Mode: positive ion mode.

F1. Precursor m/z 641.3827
86.097 33 C5H12N+
103.057 16
105.066 11 C3H9N2O2+
110.071 16 C5H8N3+
120.080 80 C8H10N+
126.021 16
129.103 40 C6H13N2O+
130.087 12 C6H12NO2+
136.071 17 C3H10N3O3+
155.078 11
157.132 11
159.096 17
173.129 12 C8H17N2O2+
175.086 14 C10H11N2O+
183.073 10
183.150 14 C10H19N2O+
185.128 15 C9H17N2O2+
185.162 15
201.086 46
201.123 16 C9H17N2O3+
207.107 11 C6H15N4O4+
213.085 11
229.117 21
229.154 100 C11H21N2O3+
230.123 11 C8H16N5O3+
243.176 10 C17H23O+
244.134 12 C15H18NO2+
268.168 28
276.157 11
286.171 12 C8H24N5O6+
296.158 49
297.164 24
314.170 97
315.179 31
344.156 11 C13H22N5O6+
413.231 12
-> Ion formula probably C30H53N6O9+. RT = 4.3 min

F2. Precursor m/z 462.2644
109.100 29 C8H13+
121.101 19 C9H13+
126.020 100
131.084 30 C10H11+
133.102 24 C10H13+
135.114 24
143.083 28
145.100 39 C11H13+
147.115 56 C11H15+
157.100 43 C12H13+
159.116 39 C12H15+
161.126 24
171.114 22
175.108 23
177.127 20 C12H17O+
183.115 39
185.132 46 C14H17+
187.109 21
187.148 32 C14H19+
199.148 74 C15H19+
200.148 19 C11H22NS+
201.161 37
208.062 90
209.130 61 C16H17+
211.144 60
213.160 53
215.178 34 C16H23+
223.145 19
227.141 93 C16H19O+
227.175 71
239.175 20
241.198 25
319.241 37 C24H31+ (C2H9NO4S lost)
337.251 55 C24H33O+ (C2H7NO3S lost)
338.252 20
462.263 45 C26H40NO4S+ precursor
-> Ion formula probably C26H40NO4S+. RT = 4.4 min

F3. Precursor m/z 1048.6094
126.024 4
337.244 14
338.246 5
386.207 3
462.265 89
463.268 20
464.264 5
465.263 4
480.201 3
480.279 80
481.279 19
482.277 9
498.287 100
499.293 34
500.274 5
501.288 4
516.292 41
517.299 27
518.294 10
520.258 5
533.328 9
534.214 3
538.273 27
539.262 4
539.310 6
540.273 3
541.292 5
1031.485 6
1031.584 27 C52H91N2O14S2+ (NH3 lost)
1032.556 11
1032.604 8
1033.513 4
1033.603 14
1034.640 4
-> Ion formula probably C52H94N3O14S2+. This ion alone may not settle the call. RT = 4.6 min

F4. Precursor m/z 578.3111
86.095 19 C5H12N+
110.072 8
126.023 9 C2H8NO3S+
148.001 83
159.111 8
175.120 11
177.109 9
185.129 9
197.130 9
201.117 10
211.143 9
217.081 8 C11H14NaO3+
225.127 9
230.079 10
241.193 10
250.112 11 C10H20NO4S+
253.195 9
395.279 11
397.296 8
398.279 8
399.258 11
416.291 37
417.287 11
504.323 12
505.306 11
524.278 60
525.271 27
526.295 9
542.286 100
543.295 64
544.298 25
545.295 12
560.297 22 C29H47NNaO6S+ (H2O lost)
561.305 12
576.268 10
578.316 17 C29H49NNaO7S+ precursor
-> Ion formula probably C29H49NNaO7S+. Likely class: Steroids and steroid derivatives. RT = 4.8 min

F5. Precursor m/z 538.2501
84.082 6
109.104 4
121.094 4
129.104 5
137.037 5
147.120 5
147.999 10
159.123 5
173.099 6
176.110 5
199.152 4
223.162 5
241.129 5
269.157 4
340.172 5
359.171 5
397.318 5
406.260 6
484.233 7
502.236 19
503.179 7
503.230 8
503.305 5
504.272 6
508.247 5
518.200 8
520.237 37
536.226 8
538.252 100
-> Precursor loses H2O to 520.237. Fragments with one fitting formula: 129.104 C6H13N2O+, 84.082 C5H10N+. RT = 5.0 min

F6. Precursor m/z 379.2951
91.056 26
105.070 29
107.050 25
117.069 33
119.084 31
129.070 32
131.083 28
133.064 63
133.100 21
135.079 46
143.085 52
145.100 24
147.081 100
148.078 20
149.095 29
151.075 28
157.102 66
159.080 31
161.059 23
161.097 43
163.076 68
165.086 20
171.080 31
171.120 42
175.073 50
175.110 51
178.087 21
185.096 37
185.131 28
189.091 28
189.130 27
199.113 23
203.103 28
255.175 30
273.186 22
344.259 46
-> Formula candidates: C22H39N2O3+ (91% of fragment height). Top candidate: [M+H]+ of C22H38N2O3. Under C22H39N2O3+: assigned ions: 344.259 C22H34NO2+, 199.113 C14H15O+, 189.130 C13H17O+, 189.091 C12H13O2+, 185.131 C14H17+, 185.096 C13H13O+, 178.087 C10H12NO2+, 175.110 C12H15O+, 175.073 C11H11O2+, 171.080 C12H11O+, 163.076 C10H11O2+, 161.097 C11H13O+, 161.059 C10H9O2+, 159.080 C11H11O+, 157.102 C12H13+, 151.075 C9H11O2+, 149.095 C10H13O+, 147.081 C10H11O+, 145.100 C11H13+, 143.085 C11H11+, 135.079 C9H11O+, 133.100 C10H13+, 133.064 C9H9O+, 131.083 C5H11N2O2+, 129.070 C10H9+, 119.084 C9H11+, 117.069 C9H9+, 107.050 C7H7O+, 105.070 C8H9+, 91.056 C7H7+. Precursor loses H2O + NH3 to 344.259. RT = 5.2 min

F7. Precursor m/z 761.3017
86.096 4 C5H12N+
184.072 13 C7H10N3O3+
299.139 100
300.142 17
301.160 4
475.171 34
476.175 9
-> [M+H]+ of C39H44N4O12; a weak lead is C=CC1=C(C)C(=Cc2[nH]c(Cc3[nH]c(C=C4NC(=O)C(C)=C4C=C)c(C)c3CCC(=O)O)c(CCC(=O)OC3C(O)OC(C(=O)O)C(O)C3O)c2C)NC1=O or something close to it. Likely class: Tetrapyrroles and derivatives. RT = 5.4 min.
Possible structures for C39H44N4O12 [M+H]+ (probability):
Bilirubin glucuronide, C=CC1=C(C)C(=Cc2[nH]c(Cc3[nH]c(C=C4NC(=O)C(C)=C4C=C)c(C)c3CCC(=O)O)c(CCC(=O)OC3OC(C(=O)O)C(O)C(O)C3O)c2C)NC1=O: 16%
mono(glucosyluronic acid)bilirubin, C=CC1=C(C)C(=Cc2[nH]c(Cc3[nH]c(C=C4NC(=O)C(C)=C4C=C)c(C)c3CCC(=O)OC3OC(C(=O)O)C(O)C(O)C3O)c(CCC(=O)O)c2C)NC1=O: 15%
C=CC1=C(C)C(=Cc2[nH]c(Cc3[nH]c(C=C4NC(=O)C(C)=C4C=C)c(C)c3CCC(=O)O)c(CCC(=O)OC3C(O)OC(C(=O)O)C(O)C3O)c2C)NC1=O: 5%
other: 64%

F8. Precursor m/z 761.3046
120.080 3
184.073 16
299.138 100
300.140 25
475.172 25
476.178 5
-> [M+H]+ of C39H44N4O12; a weak lead is Bilirubin glucuronide, C=CC1=C(C)C(=Cc2[nH]c(Cc3[nH]c(C=C4NC(=O)C(C)=C4C=C)c(C)c3CCC(=O)O)c(CCC(=O)OC3OC(C(=O)O)C(O)C(O)C3O)c2C)NC1=O or something close to it. Likely class: Tetrapyrroles and derivatives. RT = 5.7 min.
Possible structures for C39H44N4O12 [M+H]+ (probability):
Bilirubin glucuronide, C=CC1=C(C)C(=Cc2[nH]c(Cc3[nH]c(C=C4NC(=O)C(C)=C4C=C)c(C)c3CCC(=O)O)c(CCC(=O)OC3OC(C(=O)O)C(O)C(O)C3O)c2C)NC1=O: 23%
mono(glucosyluronic acid)bilirubin, C=CC1=C(C)C(=Cc2[nH]c(Cc3[nH]c(C=C4NC(=O)C(C)=C4C=C)c(C)c3CCC(=O)OC3OC(C(=O)O)C(O)C(O)C3O)c(CCC(=O)O)c2C)NC1=O: 21%
C=CC1=C(C)C(=Cc2[nH]c(Cc3[nH]c(C=C4NC(=O)C(C)=C4C=C)c(C)c3CCC(=O)O)c(CCC(=O)OC3C(O)C(O)OC(C(=O)O)C3O)c2C)NC1=O: 3%
C=CC1=C(C)C(=Cc2[nH]c(Cc3[nH]c(C=C4NC(=O)C(C)=C4C=C)c(C)c3CCC(=O)O)c(CCC(=O)OC3C(O)OC(C(=O)O)C(O)C3O)c2C)NC1=O: 3%
other: 50%

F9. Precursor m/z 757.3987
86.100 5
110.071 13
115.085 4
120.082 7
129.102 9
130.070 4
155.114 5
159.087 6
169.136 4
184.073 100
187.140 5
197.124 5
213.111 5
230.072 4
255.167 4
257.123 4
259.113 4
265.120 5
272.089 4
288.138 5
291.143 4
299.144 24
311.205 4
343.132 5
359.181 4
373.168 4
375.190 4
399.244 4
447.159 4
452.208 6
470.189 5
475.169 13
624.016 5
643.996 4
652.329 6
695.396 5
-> No confident match or formula. RT = 5.8 min

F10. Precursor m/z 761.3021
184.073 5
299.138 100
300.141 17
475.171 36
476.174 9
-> [M+H]+ of C39H44N4O12; a weak lead is Bilirubin glucuronide, C=CC1=C(C)C(=Cc2[nH]c(Cc3[nH]c(C=C4NC(=O)C(C)=C4C=C)c(C)c3CCC(=O)O)c(CCC(=O)OC3OC(C(=O)O)C(O)C(O)C3O)c2C)NC1=O or something close to it. Likely class: Tetrapyrroles and derivatives. RT = 5.8 min.
Possible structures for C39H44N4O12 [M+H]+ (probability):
Bilirubin glucuronide, C=CC1=C(C)C(=Cc2[nH]c(Cc3[nH]c(C=C4NC(=O)C(C)=C4C=C)c(C)c3CCC(=O)O)c(CCC(=O)OC3OC(C(=O)O)C(O)C(O)C3O)c2C)NC1=O: 23%
mono(glucosyluronic acid)bilirubin, C=CC1=C(C)C(=Cc2[nH]c(Cc3[nH]c(C=C4NC(=O)C(C)=C4C=C)c(C)c3CCC(=O)OC3OC(C(=O)O)C(O)C(O)C3O)c(CCC(=O)O)c2C)NC1=O: 21%
C=CC1=C(C)C(=Cc2[nH]c(Cc3[nH]c(C=C4NC(=O)C(C)=C4C=C)c(C)c3CCC(=O)O)c(CCC(=O)OC3C(O)C(O)OC(C(=O)O)C3O)c2C)NC1=O: 3%
C=CC1=C(C)C(=Cc2[nH]c(Cc3[nH]c(C=C4NC(=O)C(C)=C4C=C)c(C)c3CCC(=O)O)c(CCC(=O)OC3C(O)OC(C(=O)O)C(O)C3O)c2C)NC1=O: 3%
other: 50%

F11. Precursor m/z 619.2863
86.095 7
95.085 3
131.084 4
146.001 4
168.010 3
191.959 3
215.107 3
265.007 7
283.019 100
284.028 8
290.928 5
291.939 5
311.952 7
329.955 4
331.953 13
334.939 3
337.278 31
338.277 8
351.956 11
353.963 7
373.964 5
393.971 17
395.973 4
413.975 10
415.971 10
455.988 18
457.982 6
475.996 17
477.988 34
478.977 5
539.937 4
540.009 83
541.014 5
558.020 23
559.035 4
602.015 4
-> Likely the lipid LPI 18:2 (C27H49O12P, [M+Na]+). Much of the strong signal is not assigned to this ion. RT = 6.1 min

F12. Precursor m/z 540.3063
86.096 6 C5H12N+
104.107 35 C5H14NO+
105.109 4
125.001 4
146.983 4
184.073 100
185.075 4
335.258 5
481.233 15 C23H39NaO7P+ (C3H9N lost)
482.240 5
-> Ion formula probably C26H48NNaO7P+. RT = 6.2 min

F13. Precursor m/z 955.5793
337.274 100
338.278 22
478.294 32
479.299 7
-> Ion formula probably C46H89N2O14P2+. Likely class: Glycerophospholipids. RT = 6.3 min

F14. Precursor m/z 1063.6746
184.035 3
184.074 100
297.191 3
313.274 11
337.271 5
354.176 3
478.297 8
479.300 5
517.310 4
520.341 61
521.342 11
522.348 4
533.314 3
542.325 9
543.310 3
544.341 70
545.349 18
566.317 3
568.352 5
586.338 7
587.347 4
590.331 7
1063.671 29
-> Ion formula probably C52H100N2NaO14P2+. What was isolated is the M+2 isotope of that ion. RT = 6.4 min

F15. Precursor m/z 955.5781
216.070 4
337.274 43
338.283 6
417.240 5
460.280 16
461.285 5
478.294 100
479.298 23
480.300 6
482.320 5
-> Ion formula probably C46H89N2O14P2+. Likely class: Glycerophospholipids. RT = 6.4 min

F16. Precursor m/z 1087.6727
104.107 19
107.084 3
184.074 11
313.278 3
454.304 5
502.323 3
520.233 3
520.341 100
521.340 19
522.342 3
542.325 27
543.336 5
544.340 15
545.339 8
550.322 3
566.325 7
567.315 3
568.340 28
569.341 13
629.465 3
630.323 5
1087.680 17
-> Ion formula C56H101N2O14P2+; adduct and structure open. This scan alone may not settle the call. Much of the strong signal is not assigned to this ion. RT = 6.5 min

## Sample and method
Organism or sample type: Mus musculus
Mass spectrometer: maXis
Sample metadata: background: antibiotic treated (ampicillin, vancomycin, neomycin, metronidazole); extract: methanol-water (7:3); material: duodenum; method: C18 reverse phase, ESI positive, maXis Impact HD; health: healthy; treatment: gavage of Glycocholic acid
Project: Antibiotic Mice All Tissue
Repository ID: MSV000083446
